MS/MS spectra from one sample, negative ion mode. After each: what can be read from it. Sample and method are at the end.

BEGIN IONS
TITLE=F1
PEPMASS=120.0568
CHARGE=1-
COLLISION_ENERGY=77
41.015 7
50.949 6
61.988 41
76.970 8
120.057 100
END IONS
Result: The ion is C6H6N3-. This scan alone may not settle the call. The spectrum may be mixed. Observed at 1159 s.

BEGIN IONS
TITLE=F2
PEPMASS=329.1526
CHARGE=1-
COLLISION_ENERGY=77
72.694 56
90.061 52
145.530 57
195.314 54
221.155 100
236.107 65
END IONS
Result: Ion C17H26ClO4-, likely [M+Cl]- of C17H26O4; structure open. Some main peaks are unassigned, so the spectrum may be mixed. Observed at 1159 s.

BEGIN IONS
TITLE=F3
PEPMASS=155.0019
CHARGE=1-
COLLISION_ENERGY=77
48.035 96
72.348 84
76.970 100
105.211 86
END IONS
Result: Ion formula probably C3H7O5S-. Another ion of the same compound would help confirm this. Observed at 1161 s.

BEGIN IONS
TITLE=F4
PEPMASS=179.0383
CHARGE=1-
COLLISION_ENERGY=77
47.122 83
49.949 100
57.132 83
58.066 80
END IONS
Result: Ion formula probably C6H11O4S-. This scan alone may not settle the call. Some main peaks are unassigned, so the spectrum may be mixed. Observed at 1161 s.

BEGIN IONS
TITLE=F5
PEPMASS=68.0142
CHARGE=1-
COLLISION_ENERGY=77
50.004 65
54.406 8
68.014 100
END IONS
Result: Ion C3H2NO-, likely [M-H]- of C3H3NO; structure open. This scan alone may not settle the call. Observed at 1161 s.
Peak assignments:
  50.004 = C3N- (H2O lost)
  68.014 = precursor

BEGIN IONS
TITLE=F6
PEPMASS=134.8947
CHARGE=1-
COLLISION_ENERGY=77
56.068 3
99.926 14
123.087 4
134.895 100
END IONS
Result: Reads as inorganic or metal-containing ion. This scan alone may not settle the call. Observed at 1161 s.

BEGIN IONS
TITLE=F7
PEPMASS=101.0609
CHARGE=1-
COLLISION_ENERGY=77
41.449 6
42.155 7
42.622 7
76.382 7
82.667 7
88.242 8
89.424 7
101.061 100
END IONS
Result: The ion is C5H9O2-. This scan alone may not settle the call. Observed at 1159 s.

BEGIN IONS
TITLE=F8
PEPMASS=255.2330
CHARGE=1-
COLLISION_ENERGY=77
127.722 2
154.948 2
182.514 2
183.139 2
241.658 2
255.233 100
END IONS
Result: The ion is C16H31O2-. This scan alone may not settle the call. Observed at 1161 s.

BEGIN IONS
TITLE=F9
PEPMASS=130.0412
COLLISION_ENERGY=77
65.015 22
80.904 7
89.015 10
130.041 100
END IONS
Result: Ion C7H4N3-, likely [M-H]- of C7H5N3; structure open. Observed at 1162 s.
Peak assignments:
  65.015 = C3HN2- (C4H3N lost)
  130.041 = precursor
Structure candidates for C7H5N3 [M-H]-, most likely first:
  8% 2-(1,3-dihydropyrrol-2-ylidene)propanedinitrile, N#CC(C#N)=C1CC=CN1
  5% 3-(2-methylpyrazol-3-yl)prop-2-ynenitrile, Cn1nccc1C#CC#N
  3% 3-(2-methyl-1H-imidazol-5-yl)prop-2-ynenitrile, Cc1ncc(C#CC#N)[nH]1
  84% other

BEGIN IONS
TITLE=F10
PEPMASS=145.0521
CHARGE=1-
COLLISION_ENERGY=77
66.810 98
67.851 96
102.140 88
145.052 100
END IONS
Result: The ion is C7H5N4-. This scan alone may not settle the call. Some main peaks are unassigned, so the spectrum may be mixed. Observed at 1162 s.

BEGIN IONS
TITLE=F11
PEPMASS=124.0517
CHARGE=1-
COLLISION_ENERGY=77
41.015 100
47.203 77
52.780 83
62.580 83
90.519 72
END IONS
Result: The ion is C5H6N3O-. This scan alone may not settle the call. Observed at 1162 s.

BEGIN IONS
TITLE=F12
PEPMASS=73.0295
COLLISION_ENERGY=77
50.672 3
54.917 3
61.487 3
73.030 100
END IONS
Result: Ion formula probably C3H5O2-. This scan alone may not settle the call. Observed at 1159 s.

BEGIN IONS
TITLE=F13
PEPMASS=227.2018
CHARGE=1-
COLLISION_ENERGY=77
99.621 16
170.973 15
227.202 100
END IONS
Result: The ion is C14H27O2-. This scan alone may not settle the call. Observed at 1161 s.

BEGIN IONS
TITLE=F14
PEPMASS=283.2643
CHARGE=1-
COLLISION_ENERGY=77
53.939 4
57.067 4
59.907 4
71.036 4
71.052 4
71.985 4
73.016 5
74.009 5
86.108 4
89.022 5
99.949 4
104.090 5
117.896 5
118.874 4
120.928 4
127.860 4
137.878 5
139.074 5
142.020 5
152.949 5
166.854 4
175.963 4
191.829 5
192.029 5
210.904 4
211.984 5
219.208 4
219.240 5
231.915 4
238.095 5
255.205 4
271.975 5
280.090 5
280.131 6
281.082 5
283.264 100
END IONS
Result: Ion formula probably C18H35O2-. Observed at 1159 s.

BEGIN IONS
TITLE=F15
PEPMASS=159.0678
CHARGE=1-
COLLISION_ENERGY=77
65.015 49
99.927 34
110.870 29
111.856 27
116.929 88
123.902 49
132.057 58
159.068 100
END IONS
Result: Ion formula probably C8H7N4-. This scan alone may not settle the call. Some main peaks are unassigned, so the spectrum may be mixed. The spectrum may be mixed. Observed at 1158 s.

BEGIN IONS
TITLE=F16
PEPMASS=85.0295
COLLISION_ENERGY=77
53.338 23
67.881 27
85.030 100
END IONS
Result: Ion formula probably C4H5O2-. This scan alone may not settle the call. Observed at 1159 s.

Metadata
Sample origin: Escherichia coli
Mass spectrometer: Thermo Orbitrap Exploris 240
Material: bacterial cell pellet
Strain: clinical isolate
Time: 2 h
Dose: 4x MIC
Title: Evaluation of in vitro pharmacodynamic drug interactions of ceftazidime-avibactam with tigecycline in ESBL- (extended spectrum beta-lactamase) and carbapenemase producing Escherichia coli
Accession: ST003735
